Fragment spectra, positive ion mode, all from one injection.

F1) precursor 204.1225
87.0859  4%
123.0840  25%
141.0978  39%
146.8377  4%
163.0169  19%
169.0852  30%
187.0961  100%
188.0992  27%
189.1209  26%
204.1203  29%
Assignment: The ion is C9H18NO4+. This scan alone may not settle the call. Eluted at 2.6 min.

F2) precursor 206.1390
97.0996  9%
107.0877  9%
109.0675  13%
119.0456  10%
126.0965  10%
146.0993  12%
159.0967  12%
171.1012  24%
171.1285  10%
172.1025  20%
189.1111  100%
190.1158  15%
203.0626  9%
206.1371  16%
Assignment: The ion is C9H20NO4+. This scan alone may not settle the call. Estimated probability 0.94. Eluted at 3.2 min.
Chance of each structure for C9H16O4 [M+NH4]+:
- Azelaic acid, O=C(O)CCCCCCCC(=O)O 0.27
- something else 0.73
Peaks:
- 97.0996 = C7H13+
- 171.1012 = C9H15O3+
- 189.1111 = C9H17O4+
- 206.1371 = precursor

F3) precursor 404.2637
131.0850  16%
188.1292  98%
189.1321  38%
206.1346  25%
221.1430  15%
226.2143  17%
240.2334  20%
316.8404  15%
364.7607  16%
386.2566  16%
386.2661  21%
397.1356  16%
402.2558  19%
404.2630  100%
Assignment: Unassigned. Eluted at 4.8 min.

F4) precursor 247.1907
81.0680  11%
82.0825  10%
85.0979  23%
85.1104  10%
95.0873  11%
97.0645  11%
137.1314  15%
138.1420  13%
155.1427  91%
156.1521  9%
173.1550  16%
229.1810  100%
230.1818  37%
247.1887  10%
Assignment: Likely the lipid MG 10:0 (C13H26O4, [M+H]+). This scan alone may not settle the call. Estimated probability 0.89. Eluted at 5.3 min.
Peaks:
- 97.0645 = C6H9O+
- 137.1314 = C10H17+
- 155.1427 = C10H19O+
- 173.1550 = C10H21O2+
- 229.1810 = C13H25O3+
- 247.1887 = precursor

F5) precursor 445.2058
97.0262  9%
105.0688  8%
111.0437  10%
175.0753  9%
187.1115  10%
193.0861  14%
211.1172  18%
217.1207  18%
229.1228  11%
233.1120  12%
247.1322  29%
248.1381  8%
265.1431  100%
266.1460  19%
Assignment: [M+H]+ of C21H32O10; a weak lead is dihydrophaseic acid 4-O-glucoside, CC(C=CC1(O)C2(C)COC1(C)CC(OC1OC(CO)C(O)C(O)C1O)C2)=CC(=O)O or something close to it. Class: Prenol lipids. Estimated probability 0.66. Eluted at 2.6 min.
Chance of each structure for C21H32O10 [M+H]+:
- dihydrophaseic acid 4-O-glucoside, CC(C=CC1(O)C2(C)COC1(C)CC(OC1OC(CO)C(O)C(O)C1O)C2)=CC(=O)O 0.66
- CC1C2(OC3OC(CO)C(O)C(O)C3O)CC34CC(=O)OC3(CC(O)C4C)C1(C)CO2 0.09
- something else 0.25
Peaks:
- 105.0688 = C8H9+
- 111.0437 = C6H7O2+
- 175.0753 = C11H11O2+
- 187.1115 = C13H15O+
- 193.0861 = C11H13O3+
- 211.1172 = C8H19O6+
- 217.1207 = C14H17O2+
- 229.1228 = C15H17O2+
- 247.1322 = C15H19O3+
- 265.1431 = C15H21O4+

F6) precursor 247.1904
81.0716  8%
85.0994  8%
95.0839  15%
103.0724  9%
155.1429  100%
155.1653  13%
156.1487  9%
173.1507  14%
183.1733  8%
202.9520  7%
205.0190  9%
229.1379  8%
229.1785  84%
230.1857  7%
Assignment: A weak lead: MG 10:0, C13H26O4, [M+H]+. This scan alone may not settle the call. Estimated probability 0.60. Eluted at 5.1 min.
Peaks:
- 155.1429 = C10H19O+
- 183.1733 = C12H23O+
- 229.1785 = C13H25O3+

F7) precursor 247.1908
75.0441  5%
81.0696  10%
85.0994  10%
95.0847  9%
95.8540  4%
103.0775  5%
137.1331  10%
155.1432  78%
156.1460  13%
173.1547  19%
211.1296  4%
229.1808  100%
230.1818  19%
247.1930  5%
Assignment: A weak lead: MG 10:0, C13H26O4, [M+H]+. Estimated probability 0.68. Eluted at 5.2 min.
Peaks:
- 75.0441 = C3H7O2+
- 81.0696 = C6H9+
- 95.0847 = C7H11+
- 137.1331 = C10H17+
- 155.1432 = C10H19O+
- 173.1547 = C10H21O2+
- 229.1808 = C13H25O3+
- 247.1930 = precursor

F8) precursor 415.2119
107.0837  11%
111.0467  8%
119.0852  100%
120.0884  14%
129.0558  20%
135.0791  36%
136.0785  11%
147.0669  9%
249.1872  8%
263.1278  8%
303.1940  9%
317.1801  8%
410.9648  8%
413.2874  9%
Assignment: Ion C24H31O6+, likely [M+H]+ of C24H30O6; structure open. Estimated probability 0.84. Eluted at 5.4 min.
Chance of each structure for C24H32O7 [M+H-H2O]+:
- COCC(Cc1ccc(OC)c(OC)c1)C(COC)Cc1cc(OC)c2c(c1)OCO2 0.14
- something else 0.86
Peaks:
- 119.0852 = C9H11+
- 129.0558 = C6H9O3+
- 135.0791 = C9H11O+
- 263.1278 = C15H19O4+
- 303.1940 = C19H27O3+

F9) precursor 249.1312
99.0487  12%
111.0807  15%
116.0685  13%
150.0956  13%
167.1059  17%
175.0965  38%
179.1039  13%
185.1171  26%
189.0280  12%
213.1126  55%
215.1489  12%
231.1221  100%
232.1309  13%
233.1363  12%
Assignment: A weak lead: MG 8:1;O2, C11H20O6, [M+H]+. This scan alone may not settle the call. Estimated probability 0.63. Eluted at 2.7 min.
Peaks:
- 111.0807 = C7H11O+
- 167.1059 = C10H15O2+
- 175.0965 = C8H15O4+
- 185.1171 = C10H17O3+
- 213.1126 = C11H17O4+
- 231.1221 = C11H19O5+

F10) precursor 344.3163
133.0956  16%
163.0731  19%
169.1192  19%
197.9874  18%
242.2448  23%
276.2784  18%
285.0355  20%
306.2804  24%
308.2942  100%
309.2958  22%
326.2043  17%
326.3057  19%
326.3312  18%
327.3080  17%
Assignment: The ion is C20H42NO3+. Some main peaks are unassigned, so the spectrum may be mixed. Eluted at 5.6 min.

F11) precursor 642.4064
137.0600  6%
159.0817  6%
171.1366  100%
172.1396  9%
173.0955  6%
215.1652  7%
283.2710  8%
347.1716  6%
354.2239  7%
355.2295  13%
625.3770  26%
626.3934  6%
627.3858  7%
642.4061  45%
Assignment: Neutral losses: NH3 to 625.3770. Eluted at 5.1 min.

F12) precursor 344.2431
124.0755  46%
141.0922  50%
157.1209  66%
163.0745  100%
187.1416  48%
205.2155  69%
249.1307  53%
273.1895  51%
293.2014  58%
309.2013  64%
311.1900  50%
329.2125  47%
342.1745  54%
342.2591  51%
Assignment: Tentative composition C18H34NO5+. Some main peaks are unassigned, so the spectrum may be mixed. Eluted at 4.6 min.

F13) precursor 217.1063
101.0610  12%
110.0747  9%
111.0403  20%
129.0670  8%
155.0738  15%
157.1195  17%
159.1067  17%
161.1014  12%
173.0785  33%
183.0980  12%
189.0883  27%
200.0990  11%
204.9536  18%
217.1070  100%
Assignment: The ion is C10H17O5+. This scan alone may not settle the call. Some main peaks are unassigned, so the spectrum may be mixed. Eluted at 2.8 min.

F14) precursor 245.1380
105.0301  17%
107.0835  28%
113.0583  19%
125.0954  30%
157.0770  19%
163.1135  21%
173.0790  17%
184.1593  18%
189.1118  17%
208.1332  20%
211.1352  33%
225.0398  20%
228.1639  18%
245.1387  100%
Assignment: Tentative composition C12H21O5+. This scan alone may not settle the call. Some main peaks are unassigned, so the spectrum may be mixed. Eluted at 3.0 min.

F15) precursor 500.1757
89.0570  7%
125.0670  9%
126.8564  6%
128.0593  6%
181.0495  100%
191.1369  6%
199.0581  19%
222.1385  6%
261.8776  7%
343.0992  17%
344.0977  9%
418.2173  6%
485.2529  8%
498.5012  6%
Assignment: Ion C22H30NO12+, likely [M+NH4]+ of C22H26O12; structure open. Estimated probability 0.84. Eluted at 3.0 min.
Chance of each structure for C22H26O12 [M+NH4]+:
- 4-Hydroxy-2-methoxyphenol 1-O-(6-O-syringoyl)glucoside, COc1cc(O)ccc1OC1OC(COC(=O)c2cc(OC)c(O)c(OC)c2)C(O)C(O)C1O 0.14
- COc1cc(OC2OC(COC(=O)c3cc(OC)c(O)c(OC)c3)C(O)C(O)C2O)ccc1O 0.11
- COc1ccc(OC2OC(COC(=O)c3cc(OC)c(O)c(OC)c3)C(O)C(O)C2O)c(O)c1 0.06
- COc1ccc(O)c(OC)c1C(=O)OCc1cccc(O)c1OC1OC(CO)C(O)C(O)C1O 0.04
- something else 0.65
Peaks:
- 181.0495 = C9H9O4+
- 199.0581 = C9H11O5+
- 343.0992 = C15H19O9+
- 344.0977 = C14H18NO9+

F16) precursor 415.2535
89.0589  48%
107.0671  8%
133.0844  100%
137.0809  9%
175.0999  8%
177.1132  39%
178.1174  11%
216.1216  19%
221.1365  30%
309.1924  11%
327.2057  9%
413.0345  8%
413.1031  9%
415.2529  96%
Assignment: Likely Nonaethylene glycol, OCCOCCOCCOCCOCCOCCOCCOCCOCCO (C18H38O10, [M+H]+). Class: Organooxygen compounds. Estimated probability 0.83. Eluted at 2.6 min.
Chance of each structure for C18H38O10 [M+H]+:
- Nonaethylene glycol, OCCOCCOCCOCCOCCOCCOCCOCCOCCO 0.83
- OCCOCCOCCOCC(COCCO)COCCOCCOCCO 0.04
- something else 0.13
Peaks:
- 89.0589 = C4H9O2+ (*CCOCCO)
- 133.0844 = C6H13O3+ (*CCOCCOCCO)
- 137.0809 = C5H13O4+
- 177.1132 = C8H17O4+ (*CCOCCOCCOCCO)
- 221.1365 = C10H21O5+ (*CCOCCOCCOCCOCCO)
- 309.1924 = C14H29O7+ (*CCOCCOCCOCCOCCOCCOCCO)
- 415.2529 = precursor

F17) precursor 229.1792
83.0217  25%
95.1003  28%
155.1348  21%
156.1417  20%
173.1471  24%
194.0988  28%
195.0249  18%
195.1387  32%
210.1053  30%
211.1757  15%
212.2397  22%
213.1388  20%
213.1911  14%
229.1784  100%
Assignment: Tentative composition C13H25O3+. This scan alone may not settle the call. Eluted at 5.1 min.

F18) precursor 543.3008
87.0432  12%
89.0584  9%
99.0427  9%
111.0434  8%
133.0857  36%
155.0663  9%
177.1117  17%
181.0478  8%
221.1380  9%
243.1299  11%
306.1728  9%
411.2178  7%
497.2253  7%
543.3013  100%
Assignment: Tentative composition C24H47O13+. Estimated probability 0.60. Eluted at 2.8 min.
Chance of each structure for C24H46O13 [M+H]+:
- CC(=O)OCCOCCOCCOCCOCCOCCOCCOCCOCCOCCOC(C)=O 0.14
- something else 0.86
Peaks:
- 87.0432 = C4H7O2+
- 89.0584 = C4H9O2+
- 99.0427 = C5H7O2+
- 111.0434 = C6H7O2+
- 133.0857 = C6H13O3+
- 177.1117 = C8H17O4+
- 181.0478 = C9H9O4+
- 221.1380 = C10H21O5+
- 543.3013 = precursor

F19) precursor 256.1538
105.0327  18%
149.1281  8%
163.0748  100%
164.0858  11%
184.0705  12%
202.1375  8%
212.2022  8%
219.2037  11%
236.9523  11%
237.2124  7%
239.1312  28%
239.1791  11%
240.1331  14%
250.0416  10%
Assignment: Tentative composition C13H22NO4+. Estimated probability 0.64. Eluted at 4.2 min.
Peaks:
- 105.0327 = C7H5O+
- 163.0748 = C10H11O2+

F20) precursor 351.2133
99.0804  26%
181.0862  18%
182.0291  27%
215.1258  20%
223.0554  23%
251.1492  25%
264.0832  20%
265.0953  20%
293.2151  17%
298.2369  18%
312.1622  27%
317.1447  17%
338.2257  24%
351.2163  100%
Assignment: Tentative composition C20H31O5+. This scan alone may not settle the call. Some main peaks are unassigned, so the spectrum may be mixed. Eluted at 4.0 min.

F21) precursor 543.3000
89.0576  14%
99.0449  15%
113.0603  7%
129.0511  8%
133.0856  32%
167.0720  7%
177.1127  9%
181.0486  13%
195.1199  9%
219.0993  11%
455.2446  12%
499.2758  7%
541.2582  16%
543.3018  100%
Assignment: Tentative composition C24H47O13+. This scan alone may not settle the call. Eluted at 2.8 min.

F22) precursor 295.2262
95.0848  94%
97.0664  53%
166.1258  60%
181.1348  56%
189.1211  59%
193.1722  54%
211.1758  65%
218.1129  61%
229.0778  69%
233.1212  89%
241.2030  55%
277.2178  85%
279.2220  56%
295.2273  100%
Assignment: Tentative composition C18H31O3+. Some main peaks are unassigned, so the spectrum may be mixed. Eluted at 4.3 min.

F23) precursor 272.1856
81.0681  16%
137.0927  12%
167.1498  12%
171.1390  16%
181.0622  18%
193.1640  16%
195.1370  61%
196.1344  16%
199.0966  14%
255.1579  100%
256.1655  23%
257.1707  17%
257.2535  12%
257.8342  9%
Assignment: Tentative composition C14H26NO4+. Estimated probability 0.64. Eluted at 4.6 min.
Peaks:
- 171.1390 = C10H19O2+
- 195.1370 = C12H19O2+
- 196.1344 = C11H18NO2+
- 199.0966 = C10H15O4+
- 255.1579 = C14H23O4+

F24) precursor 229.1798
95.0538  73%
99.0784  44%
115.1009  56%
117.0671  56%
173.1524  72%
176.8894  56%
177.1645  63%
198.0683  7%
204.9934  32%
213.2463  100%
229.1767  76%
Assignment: Tentative composition C13H25O3+. This ion alone may not settle the call. Eluted at 5.3 min.

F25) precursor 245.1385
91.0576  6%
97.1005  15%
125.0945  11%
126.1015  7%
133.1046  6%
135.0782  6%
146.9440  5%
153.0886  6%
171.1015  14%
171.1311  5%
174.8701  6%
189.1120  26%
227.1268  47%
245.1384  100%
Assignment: The ion is C12H21O5+. This scan alone may not settle the call. Estimated probability 0.90. Eluted at 3.1 min.
Peaks:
- 97.1005 = C7H13+
- 125.0945 = C8H13O+
- 171.1015 = C9H15O3+
- 189.1120 = C9H17O4+
- 227.1268 = C12H19O4+
- 245.1384 = precursor

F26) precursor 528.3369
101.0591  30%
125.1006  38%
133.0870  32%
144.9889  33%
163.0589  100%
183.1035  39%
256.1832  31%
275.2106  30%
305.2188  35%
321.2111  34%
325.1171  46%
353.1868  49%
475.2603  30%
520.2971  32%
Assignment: Tentative composition C24H50NO11+. This scan alone may not settle the call. Eluted at 5.0 min.

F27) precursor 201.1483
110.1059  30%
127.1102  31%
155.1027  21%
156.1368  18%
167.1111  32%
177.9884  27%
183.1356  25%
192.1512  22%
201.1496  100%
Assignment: The ion is C11H21O3+. This scan alone may not settle the call. Eluted at 4.3 min.

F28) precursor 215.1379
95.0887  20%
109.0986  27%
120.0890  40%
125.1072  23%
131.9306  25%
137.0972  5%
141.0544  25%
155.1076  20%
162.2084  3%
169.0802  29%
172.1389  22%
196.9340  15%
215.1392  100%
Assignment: The ion is C10H19N2O3+. This scan alone may not settle the call. Eluted at 2.6 min.

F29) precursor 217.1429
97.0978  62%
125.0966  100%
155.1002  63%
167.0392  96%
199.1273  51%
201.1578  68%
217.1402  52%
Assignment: Ion C11H21O4+, likely [M+H]+ of C11H20O4; structure open. Eluted at 4.5 min.

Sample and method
Species: Homo sapiens
Instrument: maXis
Run details: method: C18 positive ESI, maXis Q-TOF; clinical group: healthy; material: skin swab, Face; time: week 9; treatment: personal products resumed
Data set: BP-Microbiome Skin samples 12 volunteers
